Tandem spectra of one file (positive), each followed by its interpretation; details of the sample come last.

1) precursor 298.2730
strong (>30%): 136.062 280.263 [C18H34NO+ (loss of H2O)]
medium (5-30%): 55.054 [C4H7+] 56.050 [C3H6N+] 57.070 [C4H9+] 60.044 [C2H6NO+] 67.054 [C5H7+] 69.070 [C5H9+] 79.054 [C6H7+] 81.070 [C6H9+] 83.085 [C6H11+] 91.054 [C7H7+] 93.070 [C7H9+] 95.085 [C7H11+] 107.085 [C8H11+ (loss of C10H25NO2)] 109.101 [C8H13+ (loss of C10H23NO2)] 256.190 280.234
Ion C18H36NO2+, likely [M+H]+ of C18H35NO2; structure open. Confidence 0.82. Retention time: 2.8 min.

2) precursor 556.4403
strong (>30%): 57.070 [C4H9+] 59.049 [C3H7O+] 89.059 [C4H9O2+] 133.086 [C6H13O3+]
medium (5-30%): 71.085 [C5H11+] 85.101 [C6H13+] 86.096 98.984 104.107 115.111 [C7H15O+] 117.091 [C6H13O2+] 155.010 173.153 [C10H21O2+] 177.112 [C8H17O4+] 257.247 [C16H33O2+] 314.276 371.226 [C16H35O9+ (loss of C12H27N)] 539.414 [C28H59O9+ (loss of NH3)]
[M+NH4]+ of C28H58O9; a weak lead is Octaethylene glycol monododecyl ether, CCCCCCCCCCCCOCCOCCOCCOCCOCCOCCOCCOCCO or something close to it. Confidence 0.66. Retention time: 3.1 min.
Candidates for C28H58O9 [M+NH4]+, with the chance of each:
- Octaethylene glycol monododecyl ether, CCCCCCCCCCCCOCCOCCOCCOCCOCCOCCOCCOCCO (0.66)
- CCCCCCCCCCCOCC(C)OCCOCCOCCOCCOCCOCCOCCO (0.03)
- CCCCCCCCCCOCC(C)OCC(C)OCCOCCOCCOCCOCCOCCO (0.03)
- not listed (0.28)

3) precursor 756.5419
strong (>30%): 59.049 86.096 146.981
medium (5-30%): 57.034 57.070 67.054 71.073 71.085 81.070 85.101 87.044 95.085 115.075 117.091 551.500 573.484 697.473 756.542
By mass alone: 117.091 C6H13O2+, 115.075 C6H11O2+, 95.085 C7H11+, 87.044 C4H7O2+, 86.096 C5H12N+, 85.101 C6H13+, 81.070 C6H9+, 71.085 C5H11+, 67.054 C5H7+, 59.049 C3H7O+, 57.070 C4H9+, 57.034 C3H5O+. Retention time: 4.0 min.

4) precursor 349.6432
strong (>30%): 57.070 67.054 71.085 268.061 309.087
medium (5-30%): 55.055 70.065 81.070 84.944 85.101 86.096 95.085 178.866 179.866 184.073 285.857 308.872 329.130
By mass alone: 95.085 C7H11+, 86.096 C5H12N+, 85.101 C6H13+, 81.070 C6H9+, 71.085 C5H11+, 70.065 C4H8N+, 67.054 C5H7+, 57.070 C4H9+, 55.055 C4H7+. Retention time: 5.7 min.

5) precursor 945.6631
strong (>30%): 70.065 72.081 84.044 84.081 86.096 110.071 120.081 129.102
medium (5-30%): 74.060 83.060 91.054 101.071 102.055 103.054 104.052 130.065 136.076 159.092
By mass alone: 159.092 C10H11N2+, 136.076 C8H10NO+, 130.065 C9H8N+, 129.102 C6H13N2O+, 120.081 C8H10N+, 110.071 C5H8N3+, 103.054 C8H7+, 102.055 C4H8NO2+, 101.071 C4H9N2O+, 91.054 C7H7+, 86.096 C5H12N+, 84.081 C5H10N+, 84.044 C4H6NO+, 83.060 C4H7N2+, 74.060 C3H8NO+, 72.081 C4H10N+, 70.065 C4H8N+. Retention time: 5.8 min.

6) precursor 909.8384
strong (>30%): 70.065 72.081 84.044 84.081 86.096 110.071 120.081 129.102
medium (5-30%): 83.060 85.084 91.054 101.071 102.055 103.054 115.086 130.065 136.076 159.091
By mass alone: 159.091 C10H11N2+, 136.076 C8H10NO+, 130.065 C9H8N+, 129.102 C6H13N2O+, 120.081 C8H10N+, 115.086 C5H11N2O+, 110.071 C5H8N3+, 103.054 C8H7+, 102.055 C4H8NO2+, 101.071 C4H9N2O+, 91.054 C7H7+, 86.096 C5H12N+, 84.081 C5H10N+, 84.044 C4H6NO+, 83.060 C4H7N2+, 72.081 C4H10N+, 70.065 C4H8N+. Retention time: 6.0 min.

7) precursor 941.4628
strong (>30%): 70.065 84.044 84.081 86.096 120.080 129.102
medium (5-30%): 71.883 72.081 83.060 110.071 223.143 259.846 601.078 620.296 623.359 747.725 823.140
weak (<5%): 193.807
By mass alone: 129.102 C6H13N2O+, 120.080 C8H10N+, 110.071 C5H8N3+, 86.096 C5H12N+, 84.081 C5H10N+, 84.044 C4H6NO+, 83.060 C4H7N2+, 72.081 C4H10N+, 70.065 C4H8N+. Retention time: 6.2 min.

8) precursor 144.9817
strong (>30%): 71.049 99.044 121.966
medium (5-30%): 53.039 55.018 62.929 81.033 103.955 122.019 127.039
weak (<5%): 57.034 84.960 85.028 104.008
Unassigned. Retention time: 7.5 min.

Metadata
Sample origin: Mus musculus
Acquired on: Q Exactive
Health: uninfected
Material: stomach tissue
Stomach position: middle
Method: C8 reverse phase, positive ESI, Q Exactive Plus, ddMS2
Time: 12 days
Study: Mice GIMap Stomach Positive
Accession: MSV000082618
